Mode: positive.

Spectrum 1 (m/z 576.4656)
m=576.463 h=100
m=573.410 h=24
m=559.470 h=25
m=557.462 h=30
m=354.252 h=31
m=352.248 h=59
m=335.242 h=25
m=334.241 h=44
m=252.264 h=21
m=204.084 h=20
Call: [M+H]+ of C32H65NO5S; a weak lead is Sulfobacin B, CC(C)CCCCCCCCCCCC(=O)NC(CS(=O)(=O)O)C(O)CCCCCCCCCCCC(C)C or something close to it. Retention 652 s.

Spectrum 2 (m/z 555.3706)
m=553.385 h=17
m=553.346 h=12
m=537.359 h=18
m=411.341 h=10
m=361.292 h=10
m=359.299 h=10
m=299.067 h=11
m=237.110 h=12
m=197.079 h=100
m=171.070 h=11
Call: Ion formula probably C34H51O6+. A better scan would help confirm this. Confidence 0.88. Retention 657 s.
Fragment ions: 537.359 C34H49O5+ loss of H2O; 361.292 C20H41O5+; 237.110 C13H17O4+; 197.079 C10H13O4+

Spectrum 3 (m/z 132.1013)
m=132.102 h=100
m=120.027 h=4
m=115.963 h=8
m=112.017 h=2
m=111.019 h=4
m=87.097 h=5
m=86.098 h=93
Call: [M+H]+ of C6H13NO2; a weak lead is Leucine, CC(C)CC(N)C(=O)O or something close to it. Confidence 0.64. Retention 657 s.
Fragment ions: 132.102 precursor; 86.098 C5H12N+ loss of CH2O2
Chance of each structure for C6H13NO2 [M+H]+: Leucine, CC(C)CC(N)C(=O)O: 64%; Isoleucine, CCC(C)C(N)C(=O)O: 6%; none of these: 30%

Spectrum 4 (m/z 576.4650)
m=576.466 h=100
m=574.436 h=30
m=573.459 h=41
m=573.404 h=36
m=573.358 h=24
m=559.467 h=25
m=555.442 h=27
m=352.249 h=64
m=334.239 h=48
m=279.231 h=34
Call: No annotation. Retention 651 s.

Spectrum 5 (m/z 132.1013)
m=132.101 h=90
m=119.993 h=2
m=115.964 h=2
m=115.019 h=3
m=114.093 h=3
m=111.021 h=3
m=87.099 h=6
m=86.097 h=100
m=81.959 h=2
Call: C6H14NO2+; most likely C6H13NO2 as [M+H]+. No structure assigned. A better scan would help confirm this. Confidence 0.89. Retention 650 s.
Fragment ions: 132.101 precursor; 86.097 C5H12N+ loss of CH2O2
Chance of each structure for C6H13NO2 [M+H]+: Leucine, CC(C)CC(N)C(=O)O: 27%; none of these: 73%

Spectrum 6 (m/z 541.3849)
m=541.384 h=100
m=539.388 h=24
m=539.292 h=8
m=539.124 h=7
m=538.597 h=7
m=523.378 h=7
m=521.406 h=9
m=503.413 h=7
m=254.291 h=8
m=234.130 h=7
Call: Precursor loses H2O to 523.378. Retention 661 s.

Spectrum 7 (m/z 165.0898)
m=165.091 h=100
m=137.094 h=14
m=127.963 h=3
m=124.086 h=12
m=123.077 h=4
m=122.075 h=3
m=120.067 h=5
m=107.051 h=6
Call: C10H13O2+; most likely C10H12O2 as [M+H]+. No structure assigned. A better scan would help confirm this. Confidence 0.78. Retention 663 s.
Fragment ions: 165.091 precursor; 137.094 C9H13O+ loss of CO
Chance of each structure for C10H12O2 [M+H]+: CC1=C2CCC(C)C=C2OC1=O: 30%; 6-methylbicyclo[4.2.1]non-4-ene-7,9-dione, CC12C=CCCC(CC1=O)C2=O: 18%; 6-propylcyclohepta-3,5-diene-1,2-dione, CCCC1=CC=CC(=O)C(=O)C1: 7%; none of these: 45%

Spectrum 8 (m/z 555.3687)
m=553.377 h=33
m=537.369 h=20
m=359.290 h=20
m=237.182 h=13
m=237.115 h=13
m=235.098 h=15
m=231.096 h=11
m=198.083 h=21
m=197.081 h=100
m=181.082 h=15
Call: Ion formula C34H51O6+; adduct and structure open. A better scan would help confirm this. Confidence 0.90. Retention 656 s.
Fragment ions: 359.290 C24H39O2+; 237.182 C15H25O2+; 235.098 C13H15O4+; 197.081 C10H13O4+

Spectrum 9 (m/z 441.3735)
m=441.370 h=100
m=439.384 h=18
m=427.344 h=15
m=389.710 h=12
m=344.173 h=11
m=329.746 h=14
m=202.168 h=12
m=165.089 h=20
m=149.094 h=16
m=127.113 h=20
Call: Ion formula probably C30H49O2+. A better scan would help confirm this. Retention 661 s.

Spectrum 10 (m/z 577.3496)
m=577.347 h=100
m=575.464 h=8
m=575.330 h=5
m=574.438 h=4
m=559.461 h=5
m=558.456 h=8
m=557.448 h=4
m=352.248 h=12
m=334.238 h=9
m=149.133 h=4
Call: Ion formula C34H50NaO6+; adduct and structure open. This ion alone may not settle the call. Retention 654 s.

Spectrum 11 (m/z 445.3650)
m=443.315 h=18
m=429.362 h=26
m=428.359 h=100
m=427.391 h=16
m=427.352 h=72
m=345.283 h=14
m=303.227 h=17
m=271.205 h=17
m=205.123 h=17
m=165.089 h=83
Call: Ion formula probably C29H49O3+. Confidence 0.82. Retention 663 s.
Fragment ions: 427.352 C29H47O2+ loss of H2O; 303.227 C20H31O2+; 271.205 C19H27O+; 205.123 C13H17O2+; 165.089 C10H13O2+

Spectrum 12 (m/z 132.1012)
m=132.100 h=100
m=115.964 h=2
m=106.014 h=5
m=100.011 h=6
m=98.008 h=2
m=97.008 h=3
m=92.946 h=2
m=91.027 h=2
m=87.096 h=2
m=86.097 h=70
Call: C6H14NO2+; most likely C6H13NO2 as [M+H]+. No structure assigned. A better scan would help confirm this. Confidence 0.93. Retention 649 s.
Fragment ions: 132.100 precursor; 86.097 C5H12N+ loss of CH2O2
Chance of each structure for C6H13NO2 [M+H]+: Leucine, CC(C)CC(N)C(=O)O: 47%; Isoleucine, CCC(C)C(N)C(=O)O: 6%; none of these: 47%

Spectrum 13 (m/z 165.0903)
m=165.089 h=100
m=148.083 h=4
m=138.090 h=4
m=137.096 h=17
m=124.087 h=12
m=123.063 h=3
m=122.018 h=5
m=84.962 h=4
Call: Ion formula probably C10H13O2+. Confidence 0.74. Retention 665 s.
Fragment ions: 165.089 precursor; 137.096 C9H13O+ loss of CO
Chance of each structure for C10H12O2 [M+H]+: 4-methyl-2-[(1E)-3-methylbuta-1,3-dienyl]-2H-furan-5-one, C=C(C)C=CC1C=C(C)C(=O)O1: 12%; 4-oxotricyclo[3.3.1.03,7]nonane-1-carbaldehyde, O=CC12CC3CC(C1)C(C2)C3=O: 3%; none of these: 85%

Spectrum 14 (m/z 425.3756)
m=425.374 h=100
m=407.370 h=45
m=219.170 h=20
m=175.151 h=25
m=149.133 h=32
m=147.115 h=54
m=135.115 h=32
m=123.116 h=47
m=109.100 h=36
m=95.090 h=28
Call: Ion formula C30H49O+; adduct and structure open. Retention 654 s.

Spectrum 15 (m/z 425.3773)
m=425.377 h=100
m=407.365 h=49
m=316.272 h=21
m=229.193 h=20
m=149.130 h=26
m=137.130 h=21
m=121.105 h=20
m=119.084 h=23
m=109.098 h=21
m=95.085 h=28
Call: Ion formula probably C30H49O+. Retention 652 s.

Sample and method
Sample origin: Mus musculus
Instrument: maXis
Preparation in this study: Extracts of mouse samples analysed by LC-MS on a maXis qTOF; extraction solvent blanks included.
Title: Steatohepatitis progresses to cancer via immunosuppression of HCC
